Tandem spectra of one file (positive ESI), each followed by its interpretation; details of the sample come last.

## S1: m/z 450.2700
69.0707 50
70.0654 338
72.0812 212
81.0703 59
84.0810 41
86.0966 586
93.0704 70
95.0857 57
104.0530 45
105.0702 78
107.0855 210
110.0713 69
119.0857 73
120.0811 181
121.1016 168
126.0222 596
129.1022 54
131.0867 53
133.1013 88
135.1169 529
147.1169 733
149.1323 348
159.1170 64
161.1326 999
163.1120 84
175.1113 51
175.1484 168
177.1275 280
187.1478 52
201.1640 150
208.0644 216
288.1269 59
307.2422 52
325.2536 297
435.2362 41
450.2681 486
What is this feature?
By mass alone: 163.1120 C11H15O+, 161.1326 C12H17+, 159.1170 C12H15+, 149.1323 C11H17+, 147.1169 C11H15+, 135.1169 C10H15+, 133.1013 C10H13+, 121.1016 C9H13+, 120.0811 C8H10N+, 119.0857 C9H11+, 110.0713 C5H8N3+, 107.0855 C8H11+, 105.0702 C8H9+, 95.0857 C7H11+, 93.0704 C7H9+, 86.0966 C5H12N+, 81.0703 C6H9+, 72.0812 C4H10N+, 70.0654 C4H8N+. No confident formula. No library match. RT = 217 s

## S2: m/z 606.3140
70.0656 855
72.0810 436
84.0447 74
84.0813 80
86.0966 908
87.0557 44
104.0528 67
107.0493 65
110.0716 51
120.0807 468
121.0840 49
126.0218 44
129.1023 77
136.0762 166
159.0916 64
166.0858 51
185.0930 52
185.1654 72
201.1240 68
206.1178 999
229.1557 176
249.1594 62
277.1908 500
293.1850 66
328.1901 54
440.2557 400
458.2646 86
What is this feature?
Likely formula C29H43N5O9 ([M+H]+, ion C29H44N5O9+). A better scan would help confirm this. RT = 218 s.
Peak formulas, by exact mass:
  458.2646 C25H36N3O5+
  440.2557 C25H34N3O4+
  277.1908 C16H25N2O2+
  249.1594 C14H21N2O2+
  229.1557 C11H21N2O3+
  206.1178 C12H16NO2+
  201.1240 C9H17N2O3+
  185.1654 C10H21N2O+
  185.0930 C8H13N2O3+
  166.0858 C9H12NO2+
  159.0916 C10H11N2+
  136.0762 C8H10NO+
  120.0807 C8H10N+
  110.0716 C5H8N3+
  107.0493 C7H7O+
  87.0557 C3H7N2O+
  86.0966 C5H12N+
  84.0813 C5H10N+
  84.0447 C4H6NO+
  72.0810 C4H10N+
  70.0656 C4H8N+

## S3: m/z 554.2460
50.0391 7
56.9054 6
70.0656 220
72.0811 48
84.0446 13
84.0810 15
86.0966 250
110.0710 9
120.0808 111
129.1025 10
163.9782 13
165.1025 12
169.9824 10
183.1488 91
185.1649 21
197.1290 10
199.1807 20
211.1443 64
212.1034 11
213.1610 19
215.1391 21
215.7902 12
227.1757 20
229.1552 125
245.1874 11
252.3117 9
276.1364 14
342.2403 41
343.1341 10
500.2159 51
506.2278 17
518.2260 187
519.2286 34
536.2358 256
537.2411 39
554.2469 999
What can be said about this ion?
Losses from the precursor: H2O to 536.2358, 2 H2O to 518.2260, 3 H2O to 500.2159. By mass alone: 120.0808 C8H10N+, 86.0966 C5H12N+, 84.0810 C5H10N+, 72.0811 C4H10N+, 70.0656 C4H8N+. No confident formula. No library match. RT = 219 s

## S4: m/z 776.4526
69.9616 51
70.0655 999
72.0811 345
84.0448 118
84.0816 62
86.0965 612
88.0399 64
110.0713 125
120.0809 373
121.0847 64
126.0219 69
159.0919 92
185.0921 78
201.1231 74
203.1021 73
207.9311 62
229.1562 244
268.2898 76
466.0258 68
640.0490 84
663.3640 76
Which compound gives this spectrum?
Likely formula C36H63N7O10 ([M+Na]+, ion C36H63N7NaO10+). Another ion of the same compound would help confirm this. RT = 220 s.
Peak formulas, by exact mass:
  229.1562 C14H22NaO+
  201.1231 C9H17N2O3+
  185.0921 C8H13N2O3+
  159.0919 C10H11N2+
  120.0809 C8H10N+
  110.0713 C5H8N3+
  88.0399 C3H6NO2+
  86.0965 C5H12N+
  84.0816 C5H10N+
  84.0448 C4H6NO+
  72.0811 C4H10N+
  70.0655 C4H8N+

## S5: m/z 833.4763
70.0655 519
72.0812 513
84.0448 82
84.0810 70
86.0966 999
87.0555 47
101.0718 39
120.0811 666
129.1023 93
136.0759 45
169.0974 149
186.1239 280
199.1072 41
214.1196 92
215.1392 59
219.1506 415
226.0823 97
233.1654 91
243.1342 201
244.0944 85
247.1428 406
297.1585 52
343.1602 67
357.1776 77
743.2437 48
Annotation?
Likely formula C40H64N8O11 ([M+H]+, ion C40H65N8O11+). A better scan would help confirm this. RT = 221 s.
Peak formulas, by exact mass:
  343.1602 C13H27O10+
  247.1428 C12H17N5O+•
  244.0944 C10H10N7O+
  243.1342 C11H19N2O4+
  233.1654 C14H21N2O+
  226.0823 C9H12N3O4+
  215.1392 C10H19N2O3+
  214.1196 C9H16N3O3+
  199.1072 C9H15N2O3+
  186.1239 C8H16N3O2+
  169.0974 C8H13N2O2+
  136.0759 C8H10NO+
  120.0811 C8H10N+
  87.0555 C3H7N2O+
  86.0966 C5H12N+
  84.0810 C5H10N+
  84.0448 C4H6NO+
  72.0812 C4H10N+
  70.0655 C4H8N+

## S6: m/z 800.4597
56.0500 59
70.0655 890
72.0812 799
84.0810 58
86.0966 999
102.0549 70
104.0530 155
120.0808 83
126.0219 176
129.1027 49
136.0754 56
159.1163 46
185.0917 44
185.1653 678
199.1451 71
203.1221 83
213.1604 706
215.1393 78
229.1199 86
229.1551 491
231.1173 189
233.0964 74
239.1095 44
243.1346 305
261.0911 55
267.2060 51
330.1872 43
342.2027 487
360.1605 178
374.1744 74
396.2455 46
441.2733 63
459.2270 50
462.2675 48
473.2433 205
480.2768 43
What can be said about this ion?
By mass alone: 136.0754 C8H10NO+, 120.0808 C8H10N+, 102.0549 C4H8NO2+, 86.0966 C5H12N+, 84.0810 C5H10N+, 72.0812 C4H10N+, 70.0655 C4H8N+, 56.0500 C3H6N+. No confident formula. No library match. RT = 221 s

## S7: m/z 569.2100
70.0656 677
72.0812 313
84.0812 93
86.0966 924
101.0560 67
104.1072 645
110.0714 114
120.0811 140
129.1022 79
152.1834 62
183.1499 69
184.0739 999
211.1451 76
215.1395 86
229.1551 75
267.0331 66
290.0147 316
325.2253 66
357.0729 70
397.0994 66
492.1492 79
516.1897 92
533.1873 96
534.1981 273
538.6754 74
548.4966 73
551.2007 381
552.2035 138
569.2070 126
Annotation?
Losses from the precursor: H2O to 551.2007. By mass alone: 120.0811 C8H10N+, 110.0714 C5H8N3+, 104.1072 C5H14NO+, 86.0966 C5H12N+, 84.0812 C5H10N+, 72.0812 C4H10N+, 70.0656 C4H8N+. Tentative formulas, best first: C24H33N4O12+ 0.15. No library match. RT = 221 s

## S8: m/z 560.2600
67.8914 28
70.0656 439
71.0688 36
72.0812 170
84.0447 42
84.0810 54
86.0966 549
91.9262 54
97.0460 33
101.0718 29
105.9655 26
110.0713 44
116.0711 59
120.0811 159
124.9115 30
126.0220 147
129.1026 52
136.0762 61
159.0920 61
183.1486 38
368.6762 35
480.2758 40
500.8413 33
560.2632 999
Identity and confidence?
By mass alone: 159.0920 C10H11N2+, 136.0762 C8H10NO+, 120.0811 C8H10N+, 116.0711 C5H10NO2+, 110.0713 C5H8N3+, 86.0966 C5H12N+, 84.0810 C5H10N+, 84.0447 C4H6NO+, 72.0812 C4H10N+, 70.0656 C4H8N+. No confident formula. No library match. RT = 221 s

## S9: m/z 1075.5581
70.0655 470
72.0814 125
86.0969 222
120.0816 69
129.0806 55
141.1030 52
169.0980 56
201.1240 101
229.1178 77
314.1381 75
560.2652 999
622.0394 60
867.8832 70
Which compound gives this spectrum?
By mass alone: 141.1030 C7H13N2O+, 86.0969 C5H12N+, 72.0814 C4H10N+, 70.0655 C4H8N+. No confident formula. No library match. RT = 221 s

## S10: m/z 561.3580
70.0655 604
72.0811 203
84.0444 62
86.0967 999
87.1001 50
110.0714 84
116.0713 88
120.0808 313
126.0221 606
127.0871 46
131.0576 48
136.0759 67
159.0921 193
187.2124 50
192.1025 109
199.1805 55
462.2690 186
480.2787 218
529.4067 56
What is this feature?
By mass alone: 159.0921 C10H11N2+, 136.0759 C8H10NO+, 120.0808 C8H10N+, 116.0713 C5H10NO2+, 110.0714 C5H8N3+, 86.0967 C5H12N+, 84.0444 C4H6NO+, 72.0811 C4H10N+, 70.0655 C4H8N+. No confident formula. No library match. RT = 223 s

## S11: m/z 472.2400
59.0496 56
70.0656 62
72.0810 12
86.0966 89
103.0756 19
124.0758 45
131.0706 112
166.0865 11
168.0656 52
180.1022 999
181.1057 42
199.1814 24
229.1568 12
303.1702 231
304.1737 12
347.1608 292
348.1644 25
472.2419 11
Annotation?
Ion formula probably C20H34N5O8+. Another ion of the same compound would help confirm this. RT = 224 s.
Peak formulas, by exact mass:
  472.2419 C20H34N5O8+ (precursor)
  347.1608 C18H23N2O5+
  303.1702 C17H23N2O3+
  180.1022 C10H14NO2+
  168.0656 C8H10NO3+
  131.0706 C6H11O3+
  124.0758 C7H10NO+
  86.0966 C5H12N+
  70.0656 C4H8N+
  59.0496 C3H7O+

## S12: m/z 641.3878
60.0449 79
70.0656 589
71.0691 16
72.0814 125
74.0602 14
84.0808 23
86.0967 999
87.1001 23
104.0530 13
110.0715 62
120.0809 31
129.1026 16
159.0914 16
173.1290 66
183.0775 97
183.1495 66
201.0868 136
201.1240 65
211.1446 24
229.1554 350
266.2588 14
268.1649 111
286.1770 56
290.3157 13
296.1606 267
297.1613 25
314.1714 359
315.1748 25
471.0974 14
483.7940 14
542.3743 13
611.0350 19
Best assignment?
Ion formula probably C30H53N6O9+. RT = 225 s.
Peak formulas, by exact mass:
  314.1714 C14H24N3O5+
  296.1606 C14H22N3O4+
  286.1770 C13H24N3O4+
  229.1554 C11H21N2O3+
  201.1240 C9H17N2O3+
  201.0868 C8H13N2O4+
  183.1495 C10H19N2O+
  183.0775 C8H11N2O3+
  173.1290 C8H17N2O2+
  110.0715 C5H8N3+
  86.0967 C5H12N+
  72.0814 C4H10N+
  70.0656 C4H8N+
  60.0449 C2H6NO+

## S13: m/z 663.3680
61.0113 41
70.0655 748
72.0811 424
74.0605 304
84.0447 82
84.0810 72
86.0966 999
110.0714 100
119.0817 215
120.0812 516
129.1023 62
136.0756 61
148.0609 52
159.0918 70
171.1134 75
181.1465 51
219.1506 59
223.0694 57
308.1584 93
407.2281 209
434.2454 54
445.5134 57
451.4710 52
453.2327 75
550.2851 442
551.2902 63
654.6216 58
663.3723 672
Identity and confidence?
Likely formula C30H52N6O9 ([M+Na]+, ion C30H52N6NaO9+). Another ion of the same compound would help confirm this. RT = 225 s.
Peak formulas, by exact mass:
  663.3723 C30H52N6NaO9+ (precursor)
  550.2851 C24H41N5NaO8+
  453.2327 C19H34N4NaO7+
  308.1584 C13H23N3NaO4+
  223.0694 C8H12N2NaO4+
  171.1134 C8H15N2O2+
  159.0918 C10H11N2+
  148.0609 C5H10NO4+
  136.0756 C8H10NO+
  120.0812 C8H10N+
  119.0817 C4H11N2O2+
  110.0714 C5H8N3+
  86.0966 C5H12N+
  84.0810 C5H10N+
  84.0447 C4H6NO+
  74.0605 C3H8NO+
  72.0811 C4H10N+
  70.0655 C4H8N+

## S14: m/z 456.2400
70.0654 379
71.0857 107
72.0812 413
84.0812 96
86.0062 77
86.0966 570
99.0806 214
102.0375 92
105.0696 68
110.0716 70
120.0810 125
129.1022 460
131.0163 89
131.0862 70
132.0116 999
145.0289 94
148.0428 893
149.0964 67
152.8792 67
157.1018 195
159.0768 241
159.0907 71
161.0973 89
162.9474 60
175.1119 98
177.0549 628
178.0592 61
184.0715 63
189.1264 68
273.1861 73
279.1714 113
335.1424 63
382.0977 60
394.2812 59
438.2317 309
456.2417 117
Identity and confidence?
Likely formula C21H39NO6S ([M+Na]+, ion C21H39NNaO6S+). Another ion of the same compound would help confirm this. RT = 226 s.
Peak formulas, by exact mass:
  456.2417 C21H39NNaO6S+ (precursor)
  273.1861 C18H25O2+
  177.0549 C10H9O3+
  175.1119 C12H15O+
  157.1018 C12H13+
  149.0964 C10H13O+
  148.0428 C5H10NO2S+
  132.0116 C4H6NO2S+
  131.0862 C10H11+
  131.0163 C5H7O2S+
  120.0810 C8H10N+
  105.0696 C8H9+
  102.0375 C4H8NS+
  99.0806 C6H11O+
  86.0966 C5H12N+
  86.0062 C3H4NS+
  84.0812 C5H10N+
  72.0812 C4H10N+
  71.0857 C5H11+
  70.0654 C4H8N+

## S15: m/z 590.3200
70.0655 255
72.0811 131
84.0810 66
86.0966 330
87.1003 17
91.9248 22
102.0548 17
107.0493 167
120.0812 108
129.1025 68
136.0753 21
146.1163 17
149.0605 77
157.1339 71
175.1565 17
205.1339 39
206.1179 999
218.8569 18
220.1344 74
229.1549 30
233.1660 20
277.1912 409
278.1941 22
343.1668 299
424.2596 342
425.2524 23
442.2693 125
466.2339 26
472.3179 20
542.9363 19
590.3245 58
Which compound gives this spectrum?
By mass alone: 157.1339 C8H17N2O+, 120.0812 C8H10N+, 107.0493 C7H7O+, 86.0966 C5H12N+, 84.0810 C5H10N+, 72.0811 C4H10N+, 70.0655 C4H8N+. No confident formula. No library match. RT = 227 s

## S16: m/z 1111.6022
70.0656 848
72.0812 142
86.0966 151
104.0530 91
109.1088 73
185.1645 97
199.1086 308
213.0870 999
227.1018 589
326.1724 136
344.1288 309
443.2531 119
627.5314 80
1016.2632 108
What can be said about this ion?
Ion formula probably C52H84N10NaO15+. Another ion of the same compound would help confirm this. RT = 227 s.
Peak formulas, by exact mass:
  227.1018 C9H12N6Na+
  185.1645 C10H21N2O+
  86.0966 C5H12N+
  72.0812 C4H10N+
  70.0656 C4H8N+

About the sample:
Source: Mus musculus
MS platform: Q Exactive
Preparation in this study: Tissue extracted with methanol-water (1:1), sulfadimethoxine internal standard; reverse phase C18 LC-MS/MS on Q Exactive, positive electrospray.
Extract: methanol-water (1:1)
Method: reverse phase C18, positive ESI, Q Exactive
Material: jejunum
Title: ABX 3D Mouse Plates 1-16
Tags: 3DMouse
